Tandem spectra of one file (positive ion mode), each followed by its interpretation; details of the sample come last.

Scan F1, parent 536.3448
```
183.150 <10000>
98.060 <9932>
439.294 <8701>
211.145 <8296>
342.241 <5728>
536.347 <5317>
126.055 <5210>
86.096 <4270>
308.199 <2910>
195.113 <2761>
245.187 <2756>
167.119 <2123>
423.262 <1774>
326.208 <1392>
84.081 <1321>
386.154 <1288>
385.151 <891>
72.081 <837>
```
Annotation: C27H46N5O6+; most likely C27H45N5O6 as [M+H]+. No structure assigned. This scan alone may not settle the call. RT 282 s.
Assigned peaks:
- 536.347 precursor
- 308.199 C18H28O4+•
- 245.187 C12H25N2O3+
- 211.145 C11H19N2O2+
- 195.113 C10H15N2O2+
- 183.150 C10H19N2O+
- 167.119 C9H15N2O+
- 126.055 C6H8NO2+
- 98.060 C5H8NO+
- 86.096 C5H12N+
- 84.081 C5H10N+
- 72.081 C4H10N+

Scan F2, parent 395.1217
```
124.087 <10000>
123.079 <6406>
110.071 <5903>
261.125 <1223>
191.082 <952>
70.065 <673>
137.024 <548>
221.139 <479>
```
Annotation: Low-mass fragments fit 124.087 C6H10N3+, 110.071 C5H8N3+, 70.065 C4H8N+. Commonly read as 110.071 (histidine immonium), though other structures fit. RT 282 s.

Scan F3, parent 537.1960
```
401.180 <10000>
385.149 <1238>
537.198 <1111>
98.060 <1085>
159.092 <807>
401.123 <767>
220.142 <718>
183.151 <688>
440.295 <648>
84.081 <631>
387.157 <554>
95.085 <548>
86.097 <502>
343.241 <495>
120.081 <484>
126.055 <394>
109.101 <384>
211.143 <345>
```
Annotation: Low-mass fragments fit 159.092 C10H11N2+, 98.060 C5H8NO+, 95.085 C7H11+, 86.097 C5H12N+, 84.081 C5H10N+. RT 283 s.

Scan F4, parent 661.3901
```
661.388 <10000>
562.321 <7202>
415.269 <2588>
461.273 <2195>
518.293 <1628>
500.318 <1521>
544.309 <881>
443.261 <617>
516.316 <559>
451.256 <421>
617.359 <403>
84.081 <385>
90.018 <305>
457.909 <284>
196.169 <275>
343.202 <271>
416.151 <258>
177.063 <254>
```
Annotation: Best ion formula, uncertain: C33H53N6O8+. This scan alone may not settle the call. RT 283 s.

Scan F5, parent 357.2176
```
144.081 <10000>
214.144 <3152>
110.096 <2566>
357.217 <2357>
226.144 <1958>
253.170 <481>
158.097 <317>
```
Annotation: [M+H]+ of C21H28N2O3; best candidate, uncertain: CCC1CN2CCc3c([nH]c4ccccc34)C2CC1C(CO)C(=O)OC. Class: Corynanthean-type alkaloids. RT 284 s.
Ranked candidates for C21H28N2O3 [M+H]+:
- CCC1CN2CCc3c([nH]c4ccccc34)C2CC1C(CO)C(=O)OC: 0.50
- none of these: 0.50
Assigned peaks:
- 357.217 precursor
- 253.170 C17H21N2+
- 226.144 C12H20NO3+
- 214.144 C11H20NO3+
- 144.081 C10H10N+
- 110.096 C7H12N+

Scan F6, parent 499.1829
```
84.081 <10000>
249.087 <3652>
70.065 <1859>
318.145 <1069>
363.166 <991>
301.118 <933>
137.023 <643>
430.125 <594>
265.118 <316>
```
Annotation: Low-mass fragments fit 84.081 C5H10N+, 70.065 C4H8N+. Commonly read as 84.081 (lysine or pipecolate immonium), 70.065 (proline immonium), though other structures fit. Tentative formulas, best first: C24H27N4O8+ (score 0.32, explains 100%). RT 285 s.

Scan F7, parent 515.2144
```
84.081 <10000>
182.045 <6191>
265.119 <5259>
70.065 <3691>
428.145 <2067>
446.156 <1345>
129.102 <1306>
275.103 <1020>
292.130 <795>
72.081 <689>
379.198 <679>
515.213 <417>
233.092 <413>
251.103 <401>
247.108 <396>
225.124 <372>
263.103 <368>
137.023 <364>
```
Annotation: Low-mass fragments fit 129.102 C6H13N2O+, 84.081 C5H10N+, 72.081 C4H10N+, 70.065 C4H8N+. Commonly read as 84.081 (lysine or pipecolate immonium), 70.065 (proline immonium), though other structures fit. Tentative formulas, best first: C25H31N4O8+ (score 0.24, explains 100%). RT 287 s.

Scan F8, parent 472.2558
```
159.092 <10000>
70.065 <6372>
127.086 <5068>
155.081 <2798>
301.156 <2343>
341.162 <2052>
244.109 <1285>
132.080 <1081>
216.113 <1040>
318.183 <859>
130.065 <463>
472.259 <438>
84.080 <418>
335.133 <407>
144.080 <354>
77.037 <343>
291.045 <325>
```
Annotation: [M+H]+ of C24H33N5O5; a weak lead is CC(C)CC(NC(=O)C(Cc1c[nH]c2ccccc12)NC(=O)C1CCCN1C(=O)CN)C(=O)O or something close to it. Class: Polypeptides. RT 292 s.
Ranked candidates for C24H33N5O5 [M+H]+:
- CC(C)CC(NC(=O)C(Cc1c[nH]c2ccccc12)NC(=O)C1CCCN1C(=O)CN)C(=O)O: 0.06
- CCC(C)C(NC(=O)C(Cc1c[nH]c2ccccc12)NC(=O)C1CCCN1C(=O)CN)C(=O)O (in silico): 0.04
- none of these: 0.90
Assigned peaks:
- 472.259 precursor
- 341.162 C18H21N4O3+
- 244.109 C13H14N3O2+
- 216.113 C12H14N3O+
- 159.092 C10H11N2+
- 155.081 C7H11N2O2+
- 132.080 C9H10N+
- 130.065 C9H8N+
- 127.086 C6H11N2O+
- 84.080 C5H10N+
- 70.065 C4H8N+

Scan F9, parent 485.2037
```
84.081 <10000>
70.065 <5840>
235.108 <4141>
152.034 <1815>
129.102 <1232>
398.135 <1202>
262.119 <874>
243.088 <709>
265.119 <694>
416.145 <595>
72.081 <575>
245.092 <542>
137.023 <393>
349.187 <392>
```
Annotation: Best ion formula, uncertain: C24H29N4O7+. RT 293 s.
Assigned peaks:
- 416.145 C20H22N3O7+ (C4H7N lost)
- 398.135 C20H20N3O6+ (C4H9NO lost)
- 265.119 C13H17N2O4+
- 262.119 C13H16N3O3+
- 245.092 C13H13N2O3+
- 243.088 C12H11N4O2+
- 235.108 C12H15N2O3+
- 152.034 C7H6NO3+
- 129.102 C6H13N2O+
- 84.081 C5H10N+
- 72.081 C4H10N+
- 70.065 C4H8N+

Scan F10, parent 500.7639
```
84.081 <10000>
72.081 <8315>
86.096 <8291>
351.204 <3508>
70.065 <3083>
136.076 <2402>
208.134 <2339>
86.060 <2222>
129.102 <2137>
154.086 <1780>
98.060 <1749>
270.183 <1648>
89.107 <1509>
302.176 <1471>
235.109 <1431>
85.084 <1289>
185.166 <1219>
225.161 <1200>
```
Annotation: Low-mass fragments fit 154.086 C8H12NO2+, 136.076 C8H10NO+, 129.102 C6H13N2O+, 98.060 C5H8NO+, 89.107 C4H13N2+, 86.096 C5H12N+, 86.060 C4H8NO+, 84.081 C5H10N+, 72.081 C4H10N+, 70.065 C4H8N+. Commonly read as 136.076 (tyrosine immonium), 86.096 (leucine or isoleucine immonium), 84.081 (lysine or pipecolate immonium), though other structures fit. RT 294 s.

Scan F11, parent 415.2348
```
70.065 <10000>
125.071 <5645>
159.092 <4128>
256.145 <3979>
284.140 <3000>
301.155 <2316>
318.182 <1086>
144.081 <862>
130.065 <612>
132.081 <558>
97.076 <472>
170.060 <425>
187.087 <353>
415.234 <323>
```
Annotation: [M+H]+ of C22H30N4O4; a weak lead is CCC(C)C(NC(=O)C(Cc1c[nH]c2ccccc12)NC(=O)C1CCCN1)C(=O)O or something close to it. Class: Carboxylic acids and derivatives. RT 295 s.
Ranked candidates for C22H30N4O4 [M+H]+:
- CCC(C)C(NC(=O)C(Cc1c[nH]c2ccccc12)NC(=O)C1CCCN1)C(=O)O: 0.24
- CC(C)CC(NC(=O)C(Cc1c[nH]c2ccccc12)NC(=O)C1CCCN1)C(=O)O: 0.12
- none of these: 0.64
Assigned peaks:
- 415.234 precursor
- 318.182 C17H24N3O3+ (C5H7NO lost)
- 301.155 C17H21N2O3+
- 284.140 C16H18N3O2+
- 256.145 C15H18N3O+
- 170.060 C11H8NO+
- 159.092 C10H11N2+
- 144.081 C10H10N+
- 132.081 C9H10N+
- 130.065 C9H8N+
- 125.071 C6H9N2O+
- 97.076 C5H9N2+
- 70.065 C4H8N+

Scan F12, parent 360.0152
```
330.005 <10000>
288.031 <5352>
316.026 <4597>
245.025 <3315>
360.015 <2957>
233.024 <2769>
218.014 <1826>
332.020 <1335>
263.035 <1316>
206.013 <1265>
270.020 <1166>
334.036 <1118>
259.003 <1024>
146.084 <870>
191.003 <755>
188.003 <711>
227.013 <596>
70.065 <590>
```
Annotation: Neutral losses: CO to 332.020, CH2O to 330.005, CO2 to 316.026. Low-mass fragments fit 70.065 C4H8N+. Tentative formulas, best first: C13H12Cl2N3O5+ (score 0.35, explains 93%). RT 295 s.

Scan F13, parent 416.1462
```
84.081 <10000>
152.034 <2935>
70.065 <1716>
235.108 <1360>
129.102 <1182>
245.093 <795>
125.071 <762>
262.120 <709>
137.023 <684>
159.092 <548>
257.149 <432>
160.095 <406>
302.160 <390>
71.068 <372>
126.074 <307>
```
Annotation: Low-mass fragments fit 159.092 C10H11N2+, 129.102 C6H13N2O+, 125.071 C6H9N2O+, 84.081 C5H10N+, 70.065 C4H8N+. Commonly read as 84.081 (lysine or pipecolate immonium), 70.065 (proline immonium), though other structures fit. RT 296 s.

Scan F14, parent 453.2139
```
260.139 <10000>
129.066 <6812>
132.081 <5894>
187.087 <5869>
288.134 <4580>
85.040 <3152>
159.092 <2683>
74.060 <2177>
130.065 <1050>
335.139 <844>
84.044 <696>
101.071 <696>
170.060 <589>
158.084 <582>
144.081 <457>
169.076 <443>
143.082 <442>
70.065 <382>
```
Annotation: [M+H]+ of C24H28N4O5; a weak lead is CC(O)C(N)C(=O)NC(Cc1c[nH]c2ccccc12)C(=O)NC(Cc1ccccc1)C(=O)O or something close to it. Class: Polypeptides. RT 296 s.
Ranked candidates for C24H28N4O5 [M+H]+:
- CC(O)C(N)C(=O)NC(Cc1c[nH]c2ccccc12)C(=O)NC(Cc1ccccc1)C(=O)O: 0.37
- none of these: 0.63
Assigned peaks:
- 335.139 C20H19N2O3+
- 288.134 C15H18N3O3+
- 260.139 C14H18N3O2+
- 187.087 C11H11N2O+
- 170.060 C11H8NO+
- 169.076 C11H9N2+
- 159.092 C10H11N2+
- 144.081 C10H10N+
- 143.082 C6H11N2O2+
- 132.081 C9H10N+
- 130.065 C9H8N+
- 129.066 C5H9N2O2+
- 101.071 C4H9N2O+
- 85.040 C3H5N2O+
- 84.044 C4H6NO+
- 74.060 C3H8NO+

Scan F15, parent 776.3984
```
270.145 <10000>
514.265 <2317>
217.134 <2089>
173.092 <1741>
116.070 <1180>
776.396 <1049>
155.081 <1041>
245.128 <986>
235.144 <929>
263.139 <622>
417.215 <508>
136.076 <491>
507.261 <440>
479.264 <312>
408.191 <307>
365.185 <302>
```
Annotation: [M+H]+ of C40H53N7O9; a weak lead is CC(C)C(N)C(=O)NC(Cc1ccc(O)cc1)C(=O)N1CCCC1C(=O)NC(Cc1ccccc1)C(=O)N1CCCC1C(=O)NCC(=O)N1CCCC1C(=O)O or something close to it. Class: Carboxylic acids and derivatives. RT 296 s.
Ranked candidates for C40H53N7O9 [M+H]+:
- CC(C)C(N)C(=O)NC(Cc1ccc(O)cc1)C(=O)N1CCCC1C(=O)NC(Cc1ccccc1)C(=O)N1CCCC1C(=O)NCC(=O)N1CCCC1C(=O)O: 0.10
- CC(C)C(NC(=O)C(N)Cc1ccc(O)cc1)C(=O)N1CCCC1C(=O)NC(Cc1ccccc1)C(=O)N1CCCC1C(=O)NCC(=O)N1CCCC1C(=O)O (in silico): 0.03
- none of these: 0.87
Assigned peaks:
- 776.396 precursor
- 514.265 C26H36N5O6+
- 507.261 C28H35N4O5+
- 263.139 C14H19N2O3+
- 245.128 C14H17N2O2+
- 235.144 C13H19N2O2+
- 217.134 C13H17N2O+
- 173.092 C7H13N2O3+
- 155.081 C7H11N2O2+
- 136.076 C8H10NO+
- 116.070 C5H10NO2+

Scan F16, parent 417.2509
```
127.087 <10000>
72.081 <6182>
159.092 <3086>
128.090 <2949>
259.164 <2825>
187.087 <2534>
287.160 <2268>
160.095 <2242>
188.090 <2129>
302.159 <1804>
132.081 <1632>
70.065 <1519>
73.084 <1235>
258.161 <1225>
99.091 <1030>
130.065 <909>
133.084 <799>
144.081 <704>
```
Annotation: C22H33N4O4+; most likely C22H32N4O4 as [M+H]+. No structure assigned. This scan alone may not settle the call. RT 298 s.
Ranked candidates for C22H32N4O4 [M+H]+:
- CC(C)CC(NC(=O)C(N)C(C)C)C(=O)NC(Cc1c[nH]c2ccccc12)C(=O)O: 0.10
- CCC(C)C(NC(=O)C(N)C(C)C)C(=O)NC(Cc1c[nH]c2ccccc12)C(=O)O: 0.03
- none of these: 0.87
Assigned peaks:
- 259.164 C12H23N2O4+
- 258.161 C17H22O2+•
- 187.087 C11H11N2O+
- 159.092 C10H11N2+
- 144.081 C10H10N+
- 132.081 C9H10N+
- 130.065 C9H8N+
- 127.087 C6H11N2O+
- 99.091 C5H11N2+
- 72.081 C4H10N+
- 70.065 C4H8N+

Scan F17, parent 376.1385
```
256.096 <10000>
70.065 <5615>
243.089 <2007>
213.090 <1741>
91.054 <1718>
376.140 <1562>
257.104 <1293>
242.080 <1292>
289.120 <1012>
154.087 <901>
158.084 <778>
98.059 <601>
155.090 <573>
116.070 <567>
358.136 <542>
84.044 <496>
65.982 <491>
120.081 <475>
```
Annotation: Low-mass fragments fit 154.087 C8H12NO2+, 116.070 C5H10NO2+, 91.054 C7H7+, 70.065 C4H8N+. Commonly read as 91.054 (benzyl or tropylium), 70.065 (proline immonium), though other structures fit. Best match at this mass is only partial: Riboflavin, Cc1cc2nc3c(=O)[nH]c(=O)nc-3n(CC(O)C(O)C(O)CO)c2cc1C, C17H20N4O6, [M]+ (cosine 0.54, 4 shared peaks). RT 299 s.

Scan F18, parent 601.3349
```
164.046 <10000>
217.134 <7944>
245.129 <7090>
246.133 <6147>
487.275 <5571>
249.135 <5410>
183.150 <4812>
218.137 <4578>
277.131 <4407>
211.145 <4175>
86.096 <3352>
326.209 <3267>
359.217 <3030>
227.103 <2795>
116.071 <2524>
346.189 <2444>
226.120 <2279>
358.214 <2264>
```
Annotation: Best ion formula, uncertain: C30H45N6O7+. RT 300 s.
Assigned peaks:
- 359.217 C17H31N2O6+
- 277.131 C15H19NO4+•
- 249.135 C12H17N4O2+
- 246.133 C11H20NO5+
- 245.129 C14H17N2O2+
- 226.120 C12H18O4+•
- 217.134 C13H17N2O+
- 211.145 C11H19N2O2+
- 183.150 C10H19N2O+
- 164.046 C7H6N3O2+
- 116.071 C5H10NO2+
- 86.096 C5H12N+

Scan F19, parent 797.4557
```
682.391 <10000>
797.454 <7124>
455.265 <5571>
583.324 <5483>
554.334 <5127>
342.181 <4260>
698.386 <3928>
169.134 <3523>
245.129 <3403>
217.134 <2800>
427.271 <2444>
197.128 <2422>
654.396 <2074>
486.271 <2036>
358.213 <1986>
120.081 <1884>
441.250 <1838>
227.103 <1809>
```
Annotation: C40H61N8O9+; most likely C40H60N8O9 as [M+H]+. No structure assigned. RT 301 s.
Ranked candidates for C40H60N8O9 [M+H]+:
- CC(C)CC(NC(=O)C(Cc1ccccc1)NC(=O)C1CCCN1C(=O)C1CCCN1C(=O)C(N)C(C)C)C(=O)NC(CCC(N)=O)C(=O)N1CCCC1C(=O)O: 0.12
- none of these: 0.88
Assigned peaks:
- 797.454 precursor
- 698.386 C35H52N7O8+ (C5H9NO lost)
- 682.391 C35H52N7O7+
- 654.396 C34H52N7O6+
- 583.324 C30H43N6O6+
- 427.271 C24H35N4O3+
- 358.213 C20H28N3O3+
- 342.181 C19H24N3O3+
- 245.129 C14H17N2O2+
- 227.103 C10H15N2O4+
- 217.134 C13H17N2O+
- 197.128 C10H17N2O2+
- 169.134 C9H17N2O+
- 120.081 C8H10N+

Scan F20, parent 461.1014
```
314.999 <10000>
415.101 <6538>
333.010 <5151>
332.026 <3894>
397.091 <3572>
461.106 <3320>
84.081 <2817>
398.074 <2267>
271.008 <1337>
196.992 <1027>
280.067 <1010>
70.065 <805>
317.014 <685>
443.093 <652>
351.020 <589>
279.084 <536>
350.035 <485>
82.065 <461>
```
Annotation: Low-mass fragments fit 84.081 C5H10N+, 70.065 C4H8N+. Commonly read as 84.081 (lysine or pipecolate immonium), though other structures fit. RT 301 s.

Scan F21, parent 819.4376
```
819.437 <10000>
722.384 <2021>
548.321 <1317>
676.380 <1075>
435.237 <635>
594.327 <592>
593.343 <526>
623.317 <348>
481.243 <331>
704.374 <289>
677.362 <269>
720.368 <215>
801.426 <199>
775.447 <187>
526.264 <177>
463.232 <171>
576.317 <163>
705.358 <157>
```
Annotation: C40H60N8NaO9+; most likely C40H60N8O9 as [M+Na]+. No structure assigned. This ion alone may not settle the call. RT 301 s.
Assigned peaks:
- 819.437 precursor
- 801.426 C40H58N8NaO8+ (H2O lost)
- 775.447 C39H60N8NaO7+ (CO2 lost)
- 722.384 C35H53N7NaO8+ (C5H7NO lost)
- 720.368 C35H51N7NaO8+ (C5H9NO lost)

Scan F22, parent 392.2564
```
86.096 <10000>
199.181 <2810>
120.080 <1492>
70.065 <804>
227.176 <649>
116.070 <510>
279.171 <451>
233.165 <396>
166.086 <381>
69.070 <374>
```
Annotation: [M+H]+ of C21H33N3O4; a weak lead is Leu-Leu-Phe, CC(C)CC(N)C(=O)NC(CC(C)C)C(=O)NC(Cc1ccccc1)C(=O)O or something close to it. Class: Polypeptides. RT 301 s.
Ranked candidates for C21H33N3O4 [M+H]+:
- Leu-Leu-Phe, CC(C)CC(N)C(=O)NC(CC(C)C)C(=O)NC(Cc1ccccc1)C(=O)O: 0.21
- Ile-Leu-Phe, CCC(C)C(N)C(=O)NC(CC(C)C)C(=O)NC(Cc1ccccc1)C(=O)O: 0.05
- Leu-Ile-Phe, CCC(C)C(NC(=O)C(N)CC(C)C)C(=O)NC(Cc1ccccc1)C(=O)O: 0.05
- Ile-Ile-Phe, CCC(C)C(N)C(=O)NC(C(=O)NC(Cc1ccccc1)C(=O)O)C(C)CC: 0.04
- none of these: 0.65
Assigned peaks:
- 279.171 C15H23N2O3+
- 227.176 C12H23N2O2+
- 199.181 C11H23N2O+
- 120.080 C8H10N+
- 116.070 C5H10NO2+
- 86.096 C5H12N+
- 70.065 C4H8N+

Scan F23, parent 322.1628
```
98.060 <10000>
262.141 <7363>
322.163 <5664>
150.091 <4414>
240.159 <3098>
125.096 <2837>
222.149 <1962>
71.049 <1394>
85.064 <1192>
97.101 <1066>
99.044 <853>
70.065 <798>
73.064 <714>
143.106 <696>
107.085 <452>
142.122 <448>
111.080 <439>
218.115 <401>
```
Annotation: Best ion formula, uncertain: C15H25NNaO5+. This ion alone may not settle the call. RT 302 s.
Assigned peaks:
- 322.163 precursor
- 262.141 C13H21NNaO3+ (C2H4O2 lost)
- 240.159 C13H22NO3+ (C2H3NaO2 lost)
- 222.149 C13H20NO2+
- 218.115 C11H17NNaO2+
- 150.091 C9H12NO+
- 143.106 C8H15O2+
- 142.122 C8H16NO+
- 125.096 C8H13O+
- 111.080 C7H11O+
- 107.085 C8H11+
- 99.044 C5H7O2+
- 98.060 C5H8NO+
- 97.101 C7H13+
- 85.064 C5H9O+
- 73.064 C4H9O+
- 71.049 C4H7O+
- 70.065 C4H8N+

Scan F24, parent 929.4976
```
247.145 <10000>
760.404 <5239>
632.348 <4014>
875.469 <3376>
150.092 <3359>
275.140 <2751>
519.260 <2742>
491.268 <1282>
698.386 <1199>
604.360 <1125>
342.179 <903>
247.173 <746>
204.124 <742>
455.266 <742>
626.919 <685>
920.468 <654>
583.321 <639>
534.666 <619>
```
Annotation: Low-mass fragments fit 150.092 C9H12NO+. RT 303 s.

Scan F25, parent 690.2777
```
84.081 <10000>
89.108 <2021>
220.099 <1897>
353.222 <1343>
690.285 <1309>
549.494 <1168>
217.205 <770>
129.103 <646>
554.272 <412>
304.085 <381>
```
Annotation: Low-mass fragments fit 89.108 C4H13N2+, 84.081 C5H10N+. Commonly read as 84.081 (lysine or pipecolate immonium), though other structures fit. RT 305 s.

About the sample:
Organism or sample type: Burkholderia
MS platform: Orbitrap ID-X
Preparation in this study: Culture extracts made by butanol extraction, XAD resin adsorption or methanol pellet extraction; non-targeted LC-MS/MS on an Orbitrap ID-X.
Study design: Lasso peptide biosynthetic gene clusters were expressed in heterologous hosts (Burkholderia, Escherichia coli, Streptomyces coelicolor). Cultures were grown in different media and extracted with several methods, with empty-vector strains as controls.
Medium: M9
Extract: butanol
Method: Orbitrap ID-X LC-MS/MS
Data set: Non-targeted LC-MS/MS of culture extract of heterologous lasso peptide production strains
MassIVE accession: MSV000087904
